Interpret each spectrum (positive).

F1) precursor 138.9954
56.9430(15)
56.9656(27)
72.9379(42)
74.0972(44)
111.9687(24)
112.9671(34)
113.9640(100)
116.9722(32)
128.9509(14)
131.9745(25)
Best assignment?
Likely inorganic or metal-containing ion. Estimated probability 0.80. Elutes at 286 s.

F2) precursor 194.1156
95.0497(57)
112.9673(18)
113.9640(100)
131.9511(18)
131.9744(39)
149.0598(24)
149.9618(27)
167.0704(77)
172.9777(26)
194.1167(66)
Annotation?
Likely inorganic or metal-containing ion. This scan alone may not settle the call. Estimated probability 0.78. Elutes at 292 s.

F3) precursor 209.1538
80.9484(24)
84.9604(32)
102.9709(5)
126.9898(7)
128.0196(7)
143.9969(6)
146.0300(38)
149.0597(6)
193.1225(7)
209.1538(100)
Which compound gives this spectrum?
The ion is C13H21O2+. This scan alone may not settle the call. Elutes at 282 s.

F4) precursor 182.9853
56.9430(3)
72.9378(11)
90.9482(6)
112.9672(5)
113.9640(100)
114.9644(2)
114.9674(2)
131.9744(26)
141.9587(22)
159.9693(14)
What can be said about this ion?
Likely inorganic or metal-containing ion. Estimated probability 0.80. Elutes at 294 s.

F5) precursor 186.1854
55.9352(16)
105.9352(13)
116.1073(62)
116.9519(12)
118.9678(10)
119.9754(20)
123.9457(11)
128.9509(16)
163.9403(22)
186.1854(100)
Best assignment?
Likely formula C11H23NO ([M+H]+, ion C11H24NO+). Elutes at 290 s.

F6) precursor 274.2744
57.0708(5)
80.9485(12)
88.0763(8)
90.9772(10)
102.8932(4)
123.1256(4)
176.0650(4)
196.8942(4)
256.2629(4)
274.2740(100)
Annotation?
The ion is C16H36NO2+. Elutes at 292 s.

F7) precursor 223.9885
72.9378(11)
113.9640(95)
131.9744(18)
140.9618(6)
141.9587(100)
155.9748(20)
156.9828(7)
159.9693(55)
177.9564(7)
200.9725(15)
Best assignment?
Likely inorganic or metal-containing ion. Estimated probability 0.80. Elutes at 283 s.

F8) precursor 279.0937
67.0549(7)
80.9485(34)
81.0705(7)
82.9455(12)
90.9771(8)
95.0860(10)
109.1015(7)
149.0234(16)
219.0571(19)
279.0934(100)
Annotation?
Ion formula probably C18H16OP+. Elutes at 293 s.

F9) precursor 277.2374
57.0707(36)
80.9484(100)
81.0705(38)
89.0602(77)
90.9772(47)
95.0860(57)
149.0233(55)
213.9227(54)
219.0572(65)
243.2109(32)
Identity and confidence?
Likely formula C15H32O4 ([M+H]+, ion C15H33O4+). Estimated probability 0.95. Elutes at 304 s.
Fragment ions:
  95.0860 = C7H11+
  81.0705 = C6H9+
  57.0707 = C4H9+
Ranked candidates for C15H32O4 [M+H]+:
  2-[2-(2-nonoxyethoxy)ethoxy]ethanol, CCCCCCCCCOCCOCCOCCO 0.27
  other 0.73

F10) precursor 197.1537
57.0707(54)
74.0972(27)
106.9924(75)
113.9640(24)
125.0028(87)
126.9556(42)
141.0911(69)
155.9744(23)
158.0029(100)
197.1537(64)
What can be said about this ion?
Ion formula probably C12H21O2+. Some main peaks are unassigned, so the spectrum may be mixed. Elutes at 300 s.

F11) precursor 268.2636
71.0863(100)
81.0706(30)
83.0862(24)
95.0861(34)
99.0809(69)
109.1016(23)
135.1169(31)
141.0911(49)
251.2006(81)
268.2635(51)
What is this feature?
Ion formula probably C17H34NO+. Estimated probability 0.85. Elutes at 281 s.
Fragment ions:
  268.2635 = C17H34NO+ (precursor)
  135.1169 = C10H15+
  109.1016 = C8H13+
  99.0809 = C6H11O+
  95.0861 = C7H11+
  83.0862 = C6H11+
  81.0706 = C6H9+
  71.0863 = C5H11+

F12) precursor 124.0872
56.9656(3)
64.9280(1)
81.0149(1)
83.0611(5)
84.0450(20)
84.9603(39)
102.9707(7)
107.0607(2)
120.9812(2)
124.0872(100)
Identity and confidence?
Ion formula probably C6H10N3+. This scan alone may not settle the call. Elutes at 289 s.

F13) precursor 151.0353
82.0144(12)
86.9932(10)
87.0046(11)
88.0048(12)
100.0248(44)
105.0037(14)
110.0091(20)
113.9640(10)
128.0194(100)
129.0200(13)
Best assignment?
Reads as magnesium adduct ion (MgC5H7N2O2+). Estimated probability 0.79. Elutes at 299 s.

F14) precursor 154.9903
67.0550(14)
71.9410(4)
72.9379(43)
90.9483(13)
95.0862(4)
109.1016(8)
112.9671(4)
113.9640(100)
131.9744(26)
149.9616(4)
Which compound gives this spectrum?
Likely inorganic or metal-containing ion. Estimated probability 0.80. Elutes at 286 s.

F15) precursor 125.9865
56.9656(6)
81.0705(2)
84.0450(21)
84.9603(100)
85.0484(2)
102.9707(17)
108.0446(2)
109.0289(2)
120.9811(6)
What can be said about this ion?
Reads as calcium adduct ion (CaC3H4NO2+). Estimated probability 0.65. Elutes at 298 s.

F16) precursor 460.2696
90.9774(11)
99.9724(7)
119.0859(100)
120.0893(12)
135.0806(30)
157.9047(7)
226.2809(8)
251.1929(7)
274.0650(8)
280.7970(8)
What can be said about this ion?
Formula: undetermined. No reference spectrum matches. Elutes at 289 s.

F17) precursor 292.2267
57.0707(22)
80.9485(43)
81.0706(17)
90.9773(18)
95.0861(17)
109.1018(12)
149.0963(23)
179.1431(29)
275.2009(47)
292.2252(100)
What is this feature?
Precursor loses NH3 to 275.2009. Formula: undetermined. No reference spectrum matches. Elutes at 293 s.

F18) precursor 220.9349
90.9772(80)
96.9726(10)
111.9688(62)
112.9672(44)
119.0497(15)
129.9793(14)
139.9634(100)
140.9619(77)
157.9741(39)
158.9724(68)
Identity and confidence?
Likely inorganic or metal-containing ion. Estimated probability 0.80. Elutes at 295 s.

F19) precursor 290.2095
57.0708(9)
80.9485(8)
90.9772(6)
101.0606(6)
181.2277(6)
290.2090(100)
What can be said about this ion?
The ion is C16H29NNaO2+. This ion alone may not settle the call. Elutes at 294 s.

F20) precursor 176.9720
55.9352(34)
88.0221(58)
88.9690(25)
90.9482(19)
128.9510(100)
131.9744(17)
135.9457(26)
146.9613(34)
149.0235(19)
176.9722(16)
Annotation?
Likely inorganic or metal-containing ion. Estimated probability 0.80. Elutes at 285 s.

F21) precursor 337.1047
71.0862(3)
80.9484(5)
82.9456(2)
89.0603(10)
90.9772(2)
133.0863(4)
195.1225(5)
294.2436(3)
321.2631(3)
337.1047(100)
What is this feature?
Ion formula probably C18H18NaO5+. This scan alone may not settle the call. Elutes at 303 s.

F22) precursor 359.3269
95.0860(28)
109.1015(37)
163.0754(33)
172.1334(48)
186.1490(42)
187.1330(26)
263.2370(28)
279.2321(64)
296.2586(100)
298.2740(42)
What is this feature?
Ion formula probably C20H43N2O3+. This ion alone may not settle the call. Estimated probability 0.55. Elutes at 280 s.
Fragment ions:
  298.2740 = C18H36NO2+ (C2H7NO lost)
  296.2586 = C18H34NO2+ (C2H9NO lost)
  263.2370 = C18H31O+ (C2H12N2O2 lost)
  187.1330 = C10H19O3+
  186.1490 = C10H20NO2+
  172.1334 = C9H18NO2+
  109.1015 = C8H13+
  95.0860 = C7H11+

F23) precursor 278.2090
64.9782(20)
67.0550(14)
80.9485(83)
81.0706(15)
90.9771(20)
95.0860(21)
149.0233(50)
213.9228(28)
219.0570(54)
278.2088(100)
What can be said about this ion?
The ion is C15H29NNaO2+. This ion alone may not settle the call. Some main peaks are unassigned, so the spectrum may be mixed. Elutes at 284 s.

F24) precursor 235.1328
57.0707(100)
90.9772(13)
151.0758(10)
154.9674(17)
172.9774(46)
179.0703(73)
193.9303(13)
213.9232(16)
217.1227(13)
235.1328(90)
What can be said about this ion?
Likely formula C14H18O3 ([M+H]+, ion C14H19O3+). Estimated probability 0.85. Elutes at 280 s.
Fragment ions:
  235.1328 = C14H19O3+ (precursor)
  217.1227 = C14H17O2+ (H2O lost)
  179.0703 = C10H11O3+ (C4H8 lost)
  151.0758 = C9H11O2+ (C5H8O lost)
  57.0707 = C4H9+

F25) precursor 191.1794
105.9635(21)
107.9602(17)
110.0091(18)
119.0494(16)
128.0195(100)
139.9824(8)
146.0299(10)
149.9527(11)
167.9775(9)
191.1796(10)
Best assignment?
Ion formula probably C14H23+. This scan alone may not settle the call. Some main peaks are unassigned, so the spectrum may be mixed. Elutes at 291 s.

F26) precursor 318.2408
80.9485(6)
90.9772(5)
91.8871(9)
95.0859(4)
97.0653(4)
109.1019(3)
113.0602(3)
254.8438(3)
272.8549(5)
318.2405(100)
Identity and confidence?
Ion formula probably C18H33NNaO2+. This ion alone may not settle the call. Elutes at 296 s.

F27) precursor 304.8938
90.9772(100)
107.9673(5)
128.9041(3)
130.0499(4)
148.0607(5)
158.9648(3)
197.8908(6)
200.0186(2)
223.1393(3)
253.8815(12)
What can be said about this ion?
Likely inorganic or metal-containing ion. This scan alone may not settle the call. Estimated probability 0.78. Elutes at 300 s.

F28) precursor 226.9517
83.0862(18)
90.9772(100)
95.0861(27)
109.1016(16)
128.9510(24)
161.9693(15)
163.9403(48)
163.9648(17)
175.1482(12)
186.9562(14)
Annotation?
Reads as salt cluster ion (C3HO4F3Na3+). This scan alone may not settle the call. Estimated probability 0.93. Elutes at 295 s.

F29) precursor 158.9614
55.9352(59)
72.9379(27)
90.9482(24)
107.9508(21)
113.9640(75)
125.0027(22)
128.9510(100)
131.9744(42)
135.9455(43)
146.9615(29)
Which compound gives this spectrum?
Likely inorganic or metal-containing ion. Estimated probability 0.80. Elutes at 285 s.

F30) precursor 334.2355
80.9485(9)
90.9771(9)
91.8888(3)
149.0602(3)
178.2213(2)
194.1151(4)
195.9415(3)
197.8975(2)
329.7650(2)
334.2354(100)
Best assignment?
Ion formula probably C18H33NNaO3+. This ion alone may not settle the call. Elutes at 305 s.

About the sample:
MS platform: Q Exactive
Study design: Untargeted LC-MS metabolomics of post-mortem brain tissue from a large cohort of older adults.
Run type: blank
Study: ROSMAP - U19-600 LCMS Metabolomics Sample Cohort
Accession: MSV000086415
